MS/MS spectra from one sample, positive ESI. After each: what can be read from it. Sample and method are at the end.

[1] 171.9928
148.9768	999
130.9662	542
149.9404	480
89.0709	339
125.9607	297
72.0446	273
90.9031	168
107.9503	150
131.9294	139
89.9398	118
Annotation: Reads as inorganic or metal-containing ion. Estimated probability 0.80. tR 115 s.

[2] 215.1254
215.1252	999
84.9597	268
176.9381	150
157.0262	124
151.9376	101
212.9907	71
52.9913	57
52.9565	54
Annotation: Reads as inorganic or metal-containing ion. A better scan would help confirm this. Estimated probability 0.78. tR 121 s.

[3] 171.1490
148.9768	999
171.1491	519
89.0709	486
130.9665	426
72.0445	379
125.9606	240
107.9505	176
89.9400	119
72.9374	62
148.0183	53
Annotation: Ion formula probably C9H19N2O+. Much of the strong signal is not assigned to this ion. tR 115 s.

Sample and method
Organism or sample type: Homo sapiens
MS platform: Q Exactive
Material: blood plasma
Sampling clock time: 5:20
Time: Visit1
Extract: methanol-water (4:1)
Clinical group: sleep deprivation
Method: C18 positive mode Q Exactive
Dataset: ONR Primary - Human-Plasma
Repository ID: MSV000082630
